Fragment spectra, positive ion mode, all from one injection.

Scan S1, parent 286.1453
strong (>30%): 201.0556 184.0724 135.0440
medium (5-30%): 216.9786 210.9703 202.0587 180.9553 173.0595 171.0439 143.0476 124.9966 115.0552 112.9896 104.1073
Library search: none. Formula: undetermined. Small ions: 104.1073 C5H14NO+. Often a marker: 104.1073 (choline); isomers are possible. tR 7.0 min.

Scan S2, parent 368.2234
strong (>30%): 135.0442 [C8H7O2+]
medium (5-30%): 368.2245 [precursor] 357.2358 340.2254 339.2223 321.2078 255.1365 187.0751 [C12H11O2+] 185.0999 175.0746 [C11H11O2+] 161.0550 145.0641 [C10H9O+] 131.0025 112.0774
Composition C23H30NO3+; not identified further. Class: Benzodioxoles. This scan alone may not settle the call. tR 7.7 min.

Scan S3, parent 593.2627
strong (>30%): 593.2632 [precursor] 308.1251 [C17H19NNaO3+]
medium (5-30%): 326.1345 309.1307 286.1446 [C17H20NO3+] 227.0719 [C17H9N+•] 201.0555 [C12H9O3+]
weak (<5%): 312.1606 104.1067 [C5H14NO+]
Best ion formula, uncertain: C34H38N2NaO6+. Class: Benzodioxoles. tR 7.2 min.

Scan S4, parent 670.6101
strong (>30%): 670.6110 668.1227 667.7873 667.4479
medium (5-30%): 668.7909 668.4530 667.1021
Composition C42H81NNaO3+; not identified further. This ion alone may not settle the call. Much of the strong signal is not assigned to this ion. tR 11.8 min.

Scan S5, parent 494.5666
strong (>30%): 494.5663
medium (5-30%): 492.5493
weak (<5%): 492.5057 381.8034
Composition C34H72N+; not identified further. tR 11.4 min.

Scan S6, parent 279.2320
strong (>30%): 123.1163 [C9H15+] 109.1016 [C8H13+] 95.0856 [C7H11+] 81.0704 [C6H9+] 67.0548 [C5H7+]
medium (5-30%): 279.2326 [precursor] 173.1308 149.1348 137.1288 135.1148 121.0992 107.0845 [C8H11+] 96.0899 79.0544 [C6H7+]
Likely the lipid FA 18:3 (C18H30O2, [M+H]+). tR 8.2 min.

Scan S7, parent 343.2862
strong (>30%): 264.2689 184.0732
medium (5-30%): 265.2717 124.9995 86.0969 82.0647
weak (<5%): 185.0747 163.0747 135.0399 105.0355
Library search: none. Formula: undetermined. Small ions: 86.0969 C5H12N+, 82.0647 C5H8N+. tR 9.0 min.

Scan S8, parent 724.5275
strong (>30%): 361.2740 [C23H37O3+]
medium (5-30%): 584.5131 583.5078 [C39H67O3+] 364.2616 [C18H39NO4P+] 362.2776 330.2791 [C22H36NO+] 279.2689 [C19H35O+] 269.2271 [C20H29+] 266.2844 [C18H36N+] 203.1792 [C15H23+] 121.1010 [C9H13+] 119.0855 [C9H11+]
weak (<5%): 365.2651 129.0536 [C6H9O3+]
Tentatively the lipid PE O-36:5 (C41H74NO7P, [M+H]+). tR 9.3 min.

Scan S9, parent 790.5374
strong (>30%): 184.0732 [C5H15NO4P+]
medium (5-30%): 790.5366 [precursor] 788.6143 747.4935 [C43H72O8P+] 650.5200 649.5172 185.0768 164.0083
weak (<5%): 787.6055 748.4964 651.5302 628.5379 627.5357 120.9656
Best ion formula, uncertain: C45H77NO8P+. This scan alone may not settle the call. tR 10.4 min.

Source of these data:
Source given for the study: food metagenome
Instrument: maXis
Method: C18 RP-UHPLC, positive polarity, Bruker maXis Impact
Material: uncured jalapenocheddar beef and pork bratwurst uncooked
Extract: ethanol
Data set: GFOP - Food - Plate5 meat
